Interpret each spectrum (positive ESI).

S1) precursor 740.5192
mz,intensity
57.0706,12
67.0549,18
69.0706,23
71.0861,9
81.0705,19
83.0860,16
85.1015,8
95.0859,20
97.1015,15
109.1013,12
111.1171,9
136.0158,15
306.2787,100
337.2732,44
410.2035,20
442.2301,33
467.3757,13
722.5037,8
Ion formula probably C41H75NO8P+. A better scan would help confirm this. RT 16.3 min.

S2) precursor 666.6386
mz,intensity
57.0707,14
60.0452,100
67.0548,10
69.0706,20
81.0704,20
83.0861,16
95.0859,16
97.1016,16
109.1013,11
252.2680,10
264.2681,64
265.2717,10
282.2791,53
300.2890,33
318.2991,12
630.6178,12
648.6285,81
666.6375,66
By mass alone: 109.1013 C8H13+, 97.1016 C7H13+, 95.0859 C7H11+, 83.0861 C6H11+, 81.0704 C6H9+, 69.0706 C5H9+, 67.0548 C5H7+. No confident formula. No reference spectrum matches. RT 16.3 min.

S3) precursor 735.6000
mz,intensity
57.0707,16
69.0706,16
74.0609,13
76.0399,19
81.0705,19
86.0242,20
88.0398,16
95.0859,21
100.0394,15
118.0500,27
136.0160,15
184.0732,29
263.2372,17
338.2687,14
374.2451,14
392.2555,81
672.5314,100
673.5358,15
By mass alone: 118.0500 C4H8NO3+, 100.0394 C4H6NO2+, 95.0859 C7H11+, 88.0398 C3H6NO2+, 86.0242 C3H4NO2+, 81.0705 C6H9+, 76.0399 C2H6NO2+. No confident formula. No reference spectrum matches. RT 16.3 min.

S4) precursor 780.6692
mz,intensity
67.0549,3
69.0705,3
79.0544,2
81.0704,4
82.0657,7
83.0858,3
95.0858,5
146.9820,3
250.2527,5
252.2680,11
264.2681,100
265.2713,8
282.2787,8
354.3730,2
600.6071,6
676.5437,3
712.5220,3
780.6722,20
Ion formula probably C47H90NO7+. RT 16.3 min.

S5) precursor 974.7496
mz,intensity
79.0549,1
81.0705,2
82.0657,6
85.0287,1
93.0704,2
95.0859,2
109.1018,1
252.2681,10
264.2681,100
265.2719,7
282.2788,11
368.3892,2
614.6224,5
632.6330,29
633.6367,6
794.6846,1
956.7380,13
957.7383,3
Composition C54H104NO13+; not identified further. RT 16.3 min.

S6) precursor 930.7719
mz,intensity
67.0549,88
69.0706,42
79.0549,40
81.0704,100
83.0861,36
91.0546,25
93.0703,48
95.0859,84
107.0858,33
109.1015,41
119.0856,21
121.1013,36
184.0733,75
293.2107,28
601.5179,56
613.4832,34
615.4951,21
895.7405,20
By mass alone: 121.1013 C9H13+, 119.0856 C9H11+, 109.1015 C8H13+, 107.0858 C8H11+, 95.0859 C7H11+, 93.0703 C7H9+, 91.0546 C7H7+, 83.0861 C6H11+, 81.0704 C6H9+, 79.0549 C6H7+, 69.0706 C5H9+, 67.0549 C5H7+. Often a marker: 91.0546 (benzyl or tropylium); isomers are possible. No confident formula. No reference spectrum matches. RT 16.3 min.

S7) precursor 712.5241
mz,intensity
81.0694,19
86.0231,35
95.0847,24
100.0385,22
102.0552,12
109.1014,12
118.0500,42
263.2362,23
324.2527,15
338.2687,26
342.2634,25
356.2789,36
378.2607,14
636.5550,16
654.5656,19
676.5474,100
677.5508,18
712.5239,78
By mass alone: 118.0500 C4H8NO3+, 109.1014 C8H13+, 102.0552 C4H8NO2+. No confident formula. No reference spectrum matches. RT 16.3 min.

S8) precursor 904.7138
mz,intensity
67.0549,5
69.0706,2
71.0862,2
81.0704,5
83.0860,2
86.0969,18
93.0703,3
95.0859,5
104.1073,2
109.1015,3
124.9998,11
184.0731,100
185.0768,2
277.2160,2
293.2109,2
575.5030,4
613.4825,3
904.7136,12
C54H99NO7P+; most likely C54H98NO7P as [M+H]+. No structure assigned. A better scan would help confirm this. Estimated probability 0.82. RT 16.3 min.
Assigned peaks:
904.7136 precursor
184.0731 C5H15NO4P+
124.9998 C2H6O4P+
95.0859 C7H11+
86.0969 C5H12N+
81.0704 C6H9+
67.0549 C5H7+

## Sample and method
Organism or sample type: Homo sapiens
MS platform: Q-Exactive MS
Study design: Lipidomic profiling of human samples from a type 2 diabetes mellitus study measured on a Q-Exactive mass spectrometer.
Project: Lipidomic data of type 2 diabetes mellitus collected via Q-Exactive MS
